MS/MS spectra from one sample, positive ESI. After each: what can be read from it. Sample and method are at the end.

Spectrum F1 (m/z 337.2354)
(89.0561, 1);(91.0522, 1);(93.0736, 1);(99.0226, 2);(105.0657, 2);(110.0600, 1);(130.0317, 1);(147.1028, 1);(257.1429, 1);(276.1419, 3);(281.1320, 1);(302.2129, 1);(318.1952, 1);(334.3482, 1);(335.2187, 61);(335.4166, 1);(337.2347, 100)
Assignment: Ion formula probably C18H34NaO4+. Another ion of the same compound would help confirm this. Retention time: 1206 s.

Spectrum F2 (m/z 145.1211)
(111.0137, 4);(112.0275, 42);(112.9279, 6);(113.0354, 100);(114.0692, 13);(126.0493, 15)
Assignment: The ion is C8H17O2+. This scan alone may not settle the call. Some main peaks are unassigned, so the spectrum may be mixed. Retention time: 1201 s.

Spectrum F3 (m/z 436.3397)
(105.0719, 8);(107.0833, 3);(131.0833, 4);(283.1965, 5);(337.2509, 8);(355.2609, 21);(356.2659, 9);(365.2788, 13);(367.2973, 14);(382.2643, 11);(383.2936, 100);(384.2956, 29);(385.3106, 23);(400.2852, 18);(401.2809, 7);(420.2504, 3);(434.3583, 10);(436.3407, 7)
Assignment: Ion formula probably C26H46NO4+. Retention time: 1265 s.
Assigned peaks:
436.3407: C26H46NO4+ (precursor)
383.2936: C26H39O2+ (2 H2O + NH3 lost)
365.2788: C26H37O+ (H9NO3 lost)
355.2609: C24H35O2+ (C2H11NO2 lost)
337.2509: C24H33O+ (C2H13NO3 lost)

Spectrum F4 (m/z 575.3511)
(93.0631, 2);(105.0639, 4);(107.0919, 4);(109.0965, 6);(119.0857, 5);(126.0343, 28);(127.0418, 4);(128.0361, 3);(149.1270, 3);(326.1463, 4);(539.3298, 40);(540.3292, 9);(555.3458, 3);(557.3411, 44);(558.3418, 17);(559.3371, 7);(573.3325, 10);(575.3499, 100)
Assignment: Ion formula probably C32H51N2O5S+. Class: Steroids and steroid derivatives. Retention time: 1195 s.
Assigned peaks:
575.3499: C32H51N2O5S+ (precursor)
557.3411: C32H49N2O4S+ (H2O lost)
539.3298: C32H47N2O3S+ (2 H2O lost)
149.1270: C6H17N2O2+
119.0857: C9H11+
105.0639: C3H9N2O2+
Candidates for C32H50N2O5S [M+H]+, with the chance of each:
CC(CCC(=O)NCCc1ccc(S(N)(=O)=O)cc1)C1CCC2C3CCC4CC(O)CCC4(C)C3CC(O)C12C: 0.13
CC(CCC(=O)NCCc1ccc(S(N)(=O)=O)cc1)C1CCC2C3C(O)CC4CC(O)CCC4(C)C3CCC12C: 0.08
COC(=O)c1nc(NC(=O)CCC(C)C2CCC3C4CCC5CC(O)CCC5(C)C4CC(O)C23C)sc1C(C)C: 0.04
none of these: 0.75

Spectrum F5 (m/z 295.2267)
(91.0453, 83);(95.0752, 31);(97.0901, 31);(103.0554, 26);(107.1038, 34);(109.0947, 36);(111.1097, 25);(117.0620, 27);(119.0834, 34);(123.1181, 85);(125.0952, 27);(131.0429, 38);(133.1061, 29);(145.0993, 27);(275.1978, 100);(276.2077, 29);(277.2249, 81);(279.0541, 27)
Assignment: Ion formula probably C18H31O3+. Another ion of the same compound would help confirm this. Some main peaks are unassigned, so the spectrum may be mixed. Retention time: 1187 s.

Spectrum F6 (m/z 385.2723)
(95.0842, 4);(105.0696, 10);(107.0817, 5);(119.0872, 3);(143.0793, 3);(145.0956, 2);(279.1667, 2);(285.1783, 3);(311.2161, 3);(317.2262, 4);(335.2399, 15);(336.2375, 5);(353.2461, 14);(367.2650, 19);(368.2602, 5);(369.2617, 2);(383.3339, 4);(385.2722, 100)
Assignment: Ion formula probably C25H37O3+. Retention time: 1238 s.

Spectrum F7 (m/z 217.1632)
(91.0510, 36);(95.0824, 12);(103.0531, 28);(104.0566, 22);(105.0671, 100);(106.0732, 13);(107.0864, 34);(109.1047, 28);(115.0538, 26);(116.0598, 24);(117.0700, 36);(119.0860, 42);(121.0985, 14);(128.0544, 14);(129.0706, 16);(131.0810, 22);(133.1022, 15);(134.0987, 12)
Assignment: No confident formula. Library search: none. Retention time: 1210 s.

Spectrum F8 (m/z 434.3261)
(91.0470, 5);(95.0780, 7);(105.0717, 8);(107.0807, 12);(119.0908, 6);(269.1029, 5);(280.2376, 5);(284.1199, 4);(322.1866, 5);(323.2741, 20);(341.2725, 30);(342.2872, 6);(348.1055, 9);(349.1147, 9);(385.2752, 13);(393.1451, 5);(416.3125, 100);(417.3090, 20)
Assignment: Ion formula probably C26H44NO4+. Class: Steroids and steroid derivatives. Retention time: 1244 s.
Assigned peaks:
416.3125: C26H42NO3+ (H2O lost)
385.2752: C25H37O3+ (CH7NO lost)
323.2741: C24H35+

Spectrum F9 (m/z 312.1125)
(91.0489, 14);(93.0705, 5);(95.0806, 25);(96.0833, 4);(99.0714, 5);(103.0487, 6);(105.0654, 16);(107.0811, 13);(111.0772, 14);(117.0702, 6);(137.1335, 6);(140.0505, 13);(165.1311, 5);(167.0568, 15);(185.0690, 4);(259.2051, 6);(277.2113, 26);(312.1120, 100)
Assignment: By mass alone: 137.1335 C10H17+, 93.0705 C7H9+. No confident formula. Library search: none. Retention time: 1208 s.

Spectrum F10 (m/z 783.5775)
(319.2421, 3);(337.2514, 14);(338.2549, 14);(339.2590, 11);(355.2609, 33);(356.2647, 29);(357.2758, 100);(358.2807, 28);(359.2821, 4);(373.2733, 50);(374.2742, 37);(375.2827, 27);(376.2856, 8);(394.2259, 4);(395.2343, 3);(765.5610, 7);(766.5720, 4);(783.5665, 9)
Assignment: Tentatively CC(CCC(=O)O)C1CCC2C3C(O)CC4CC(OC(=O)CCC(C)C5CCC6C7C(O)CC8CC(O)CCC8(C)C7CC(O)C56C)CCC4(C)C3CCC12C or a related isomer (C48H78O8, [M+H]+). Retention time: 1233 s.
Assigned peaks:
783.5665: C48H79O8+ (precursor)
765.5610: C48H77O7+ (H2O lost)
373.2733: C24H37O3+
357.2758: C24H37O2+
355.2609: C24H35O2+
337.2514: C24H33O+
Candidates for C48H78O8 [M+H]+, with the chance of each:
CC(CCC(=O)O)C1CCC2C3C(O)CC4CC(OC(=O)CCC(C)C5CCC6C7C(O)CC8CC(O)CCC8(C)C7CC(O)C56C)CCC4(C)C3CCC12C: 0.38
CC(CCC(=O)OC1CCC2(C)C(C1)CC(O)C1C2CC(O)C2(C)C(C(C)CCC(=O)O)CCC12)C1CCC2C3CCC4CC(O)CCC4(C)C3CC(O)C12C: 0.10
CC(CCC(=O)OC1CCC2(C)C(C1)CC(O)C1C2CC(O)C2(C)C(C(C)CCC(=O)O)CCC12)C1CCC2C3C(O)CC4CC(O)CCC4(C)C3CCC12C: 0.07
none of these: 0.45

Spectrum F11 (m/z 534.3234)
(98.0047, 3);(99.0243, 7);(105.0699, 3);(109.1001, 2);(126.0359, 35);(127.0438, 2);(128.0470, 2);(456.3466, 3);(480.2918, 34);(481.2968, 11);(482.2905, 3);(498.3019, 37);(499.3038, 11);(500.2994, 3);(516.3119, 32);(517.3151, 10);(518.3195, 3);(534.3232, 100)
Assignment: Ion formula probably C30H48NO5S+. Retention time: 1232 s.
Assigned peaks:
534.3232: C30H48NO5S+ (precursor)
516.3119: C30H46NO4S+ (H2O lost)
498.3019: C30H44NO3S+ (2 H2O lost)
482.2905: C26H44NO5S+ (C4H4 lost)
480.2918: C30H42NO2S+ (3 H2O lost)
456.3466: C29H46NO3+ (CH2O2S lost)
126.0359: C6H8NS+
109.1001: C8H13+
105.0699: C8H9+
99.0243: C5H7S+
98.0047: C4H4NS+
Candidates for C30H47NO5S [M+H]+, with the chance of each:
Cc1ncsc1CCOC(=O)CCC(C)C1CCC2C3C(O)CC4CC(O)CCC4(C)C3CC(O)C12C (in silico): 0.15
none of these: 0.85

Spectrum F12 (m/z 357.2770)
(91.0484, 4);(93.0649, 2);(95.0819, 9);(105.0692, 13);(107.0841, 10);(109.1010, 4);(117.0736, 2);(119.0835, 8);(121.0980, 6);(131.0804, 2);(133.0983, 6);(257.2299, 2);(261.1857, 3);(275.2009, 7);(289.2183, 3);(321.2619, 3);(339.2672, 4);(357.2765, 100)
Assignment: Ion formula probably C24H37O2+. Retention time: 1193 s.
Assigned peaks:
357.2765: C24H37O2+ (precursor)
339.2672: C24H35O+ (H2O lost)
275.2009: C18H27O2+ (C6H10 lost)
261.1857: C17H25O2+ (C7H12 lost)
119.0835: C9H11+
109.1010: C8H13+
107.0841: C8H11+
105.0692: C8H9+

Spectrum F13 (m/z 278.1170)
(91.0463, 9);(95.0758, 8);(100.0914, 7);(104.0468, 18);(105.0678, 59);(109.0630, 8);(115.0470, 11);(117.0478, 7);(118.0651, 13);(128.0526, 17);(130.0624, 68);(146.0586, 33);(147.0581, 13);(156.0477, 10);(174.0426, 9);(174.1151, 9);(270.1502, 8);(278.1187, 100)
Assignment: By mass alone: 118.0651 C8H8N+. No confident formula. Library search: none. Retention time: 1261 s.

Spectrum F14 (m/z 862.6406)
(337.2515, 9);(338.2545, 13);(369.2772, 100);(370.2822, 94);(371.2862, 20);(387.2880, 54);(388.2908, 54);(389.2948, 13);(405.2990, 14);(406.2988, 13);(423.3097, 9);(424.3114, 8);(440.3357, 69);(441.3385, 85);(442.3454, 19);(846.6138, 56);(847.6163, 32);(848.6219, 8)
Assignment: Tentatively Cholic Acid, Methyl Ester, COC(=O)CCC(C)C1CCC2C3C(O)CC4CC(O)CCC4(C)C3CC(O)C12C or a related isomer (C25H42O5, [2M+NH4]+). Class: Steroids and steroid derivatives. Another ion of the same compound would help confirm this. Retention time: 1222 s.
Assigned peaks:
442.3454: C32H44N+
440.3357: C25H46NO5+
423.3097: C25H43O5+
405.2990: C25H41O4+
387.2880: C25H39O3+
369.2772: C25H37O2+
338.2545: C16H36NO6+
337.2515: C24H33O+

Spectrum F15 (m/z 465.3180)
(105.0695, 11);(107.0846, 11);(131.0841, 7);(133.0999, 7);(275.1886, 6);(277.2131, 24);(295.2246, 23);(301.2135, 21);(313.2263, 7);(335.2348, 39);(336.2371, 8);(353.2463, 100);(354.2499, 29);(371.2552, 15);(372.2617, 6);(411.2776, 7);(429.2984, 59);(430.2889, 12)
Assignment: Precursor loses 2 H2O to 429.2984. No confident formula. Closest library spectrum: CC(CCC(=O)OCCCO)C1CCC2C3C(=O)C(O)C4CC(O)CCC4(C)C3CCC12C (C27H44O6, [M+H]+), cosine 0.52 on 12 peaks; too weak to name it. Retention time: 1204 s.

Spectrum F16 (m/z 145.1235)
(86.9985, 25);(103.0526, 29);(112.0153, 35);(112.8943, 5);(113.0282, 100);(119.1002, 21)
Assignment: Ion formula probably C8H17O2+. Some main peaks are unassigned, so the spectrum may be mixed. Retention time: 1199 s.

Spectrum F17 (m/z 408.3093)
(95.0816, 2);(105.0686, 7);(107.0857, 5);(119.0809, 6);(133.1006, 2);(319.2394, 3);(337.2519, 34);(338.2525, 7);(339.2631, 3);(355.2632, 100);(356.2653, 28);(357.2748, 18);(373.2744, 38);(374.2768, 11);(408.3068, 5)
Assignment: [M+NH4]+ of C24H38O4; best candidate, uncertain: 3a,7k-chenodeoxy-cholic-acid, CC(CCC(=O)O)C1CCC2C3C(=O)CC4CC(O)CCC4(C)C3CCC12C. Class: Steroids and steroid derivatives. Retention time: 1231 s.
Assigned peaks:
408.3068: C24H42NO4+ (precursor)
373.2744: C24H37O3+ (H2O + NH3 lost)
355.2632: C24H35O2+ (2 H2O + NH3 lost)
337.2519: C24H33O+ (H9NO3 lost)
107.0857: C8H11+
105.0686: C8H9+
Candidates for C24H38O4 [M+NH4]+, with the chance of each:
3a,7k-chenodeoxy-cholic-acid, CC(CCC(=O)O)C1CCC2C3C(=O)CC4CC(O)CCC4(C)C3CCC12C: 0.60
12alpha-hydroxy-3-oxo-5beta-cholan-24-oate, CC(CCC(=O)O)C1CCC2C3CCC4CC(=O)CCC4(C)C3CC(O)C12C: 0.17
CC(CCC(=O)O)C1CCC2C3CC(=O)C4CC(O)CCC4(C)C3CCC12C: 0.05
none of these: 0.18

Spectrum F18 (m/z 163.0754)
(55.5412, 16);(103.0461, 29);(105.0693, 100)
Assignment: C10H11O2+; most likely C10H10O2 as [M+H]+. No structure assigned. This scan alone may not settle the call. Retention time: 1267 s.
Assigned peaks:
105.0693: C8H9+ (C2H2O2 lost)
Candidates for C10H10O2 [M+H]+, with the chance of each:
Safrole, C=CCc1ccc2c(c1)OCO2: 0.33
Isosafrole, CC=Cc1ccc2c(c1)OCO2: 0.05
none of these: 0.62

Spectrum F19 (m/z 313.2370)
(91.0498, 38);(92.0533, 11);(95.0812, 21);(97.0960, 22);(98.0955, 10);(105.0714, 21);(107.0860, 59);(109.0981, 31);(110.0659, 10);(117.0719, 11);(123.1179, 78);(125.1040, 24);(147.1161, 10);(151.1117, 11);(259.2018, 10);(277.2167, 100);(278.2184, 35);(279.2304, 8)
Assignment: C18H33O4+; most likely C18H32O4 as [M+H]+. No structure assigned. Class: Fatty Acyls. Retention time: 1187 s.
Assigned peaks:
277.2167: C18H29O2+ (2 H2O lost)
259.2018: C18H27O+ (3 H2O lost)
151.1117: C10H15O+
147.1161: C11H15+
123.1179: C9H15+
107.0860: C8H11+

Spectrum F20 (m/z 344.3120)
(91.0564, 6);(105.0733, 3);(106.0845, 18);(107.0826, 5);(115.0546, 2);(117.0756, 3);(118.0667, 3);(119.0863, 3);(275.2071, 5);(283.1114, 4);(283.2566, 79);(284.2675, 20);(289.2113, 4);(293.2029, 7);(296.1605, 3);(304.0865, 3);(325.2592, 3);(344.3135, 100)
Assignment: Ion formula probably C20H42NO3+. This scan alone may not settle the call. Retention time: 1219 s.

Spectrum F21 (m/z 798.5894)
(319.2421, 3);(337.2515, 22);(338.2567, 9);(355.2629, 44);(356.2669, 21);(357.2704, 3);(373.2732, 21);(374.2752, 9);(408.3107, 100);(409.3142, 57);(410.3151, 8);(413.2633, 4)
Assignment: [2M+NH4]+ of C24H38O4; best candidate, uncertain: 3a,7k-chenodeoxy-cholic-acid, CC(CCC(=O)O)C1CCC2C3C(=O)CC4CC(O)CCC4(C)C3CCC12C. Class: Steroids and steroid derivatives. Another ion of the same compound would help confirm this. Retention time: 1234 s.
Assigned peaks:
409.3142: C21H45O7+
408.3107: C24H42NO4+
373.2732: C24H37O3+
355.2629: C24H35O2+
337.2515: C24H33O+

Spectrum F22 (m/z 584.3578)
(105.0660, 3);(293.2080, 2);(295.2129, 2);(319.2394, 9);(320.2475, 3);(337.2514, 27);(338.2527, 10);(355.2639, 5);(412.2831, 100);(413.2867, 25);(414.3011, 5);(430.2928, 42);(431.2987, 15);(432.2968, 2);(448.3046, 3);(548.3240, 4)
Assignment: Ion formula probably C34H50NO7+. Retention time: 1256 s.
Assigned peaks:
430.2928: C26H40NO4+
414.3011: C26H40NO3+
412.2831: C26H38NO3+
355.2639: C24H35O2+
337.2514: C24H33O+
319.2394: C24H31+

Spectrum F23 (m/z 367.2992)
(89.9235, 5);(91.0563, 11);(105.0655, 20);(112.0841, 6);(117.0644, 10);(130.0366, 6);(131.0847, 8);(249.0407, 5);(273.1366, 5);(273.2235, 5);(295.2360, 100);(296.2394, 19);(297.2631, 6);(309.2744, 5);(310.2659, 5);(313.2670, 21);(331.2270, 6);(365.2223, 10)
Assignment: Precursor loses 3 H2O to 313.2670. Tentative formulas, best first: C21H39N2O3+ (score 0.09, explains 47%). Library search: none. Retention time: 1250 s.

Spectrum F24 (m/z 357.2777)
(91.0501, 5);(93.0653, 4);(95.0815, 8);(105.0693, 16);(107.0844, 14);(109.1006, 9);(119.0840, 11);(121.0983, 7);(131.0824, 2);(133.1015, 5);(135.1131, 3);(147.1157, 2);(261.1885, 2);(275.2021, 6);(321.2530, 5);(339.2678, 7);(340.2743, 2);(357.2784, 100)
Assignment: Ion formula probably C24H37O2+. Retention time: 1223 s.
Assigned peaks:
357.2784: C24H37O2+ (precursor)
339.2678: C24H35O+ (H2O lost)
321.2530: C24H33+ (2 H2O lost)
275.2021: C18H27O2+ (C6H10 lost)
147.1157: C11H15+
133.1015: C10H13+
119.0840: C9H11+
109.1006: C8H13+
107.0844: C8H11+
105.0693: C8H9+

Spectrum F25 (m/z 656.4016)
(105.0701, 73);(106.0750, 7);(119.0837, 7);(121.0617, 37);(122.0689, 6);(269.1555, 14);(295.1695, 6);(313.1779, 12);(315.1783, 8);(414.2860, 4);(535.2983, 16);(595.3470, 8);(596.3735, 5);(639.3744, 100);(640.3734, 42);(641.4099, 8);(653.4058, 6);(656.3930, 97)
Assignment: Precursor loses NH3 to 639.3744. No confident formula. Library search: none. Retention time: 1181 s.

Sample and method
Source: Bacteria (unidentified marine isolate)
Instrument: micrOTOF-Q II
This injection: material: bacterial culture extract; method: C18 reverse phase, ESI positive, micrOTOF-Q II; medium: A1 liquid medium; extract: ethyl acetate; insecticidal activity class: C
Data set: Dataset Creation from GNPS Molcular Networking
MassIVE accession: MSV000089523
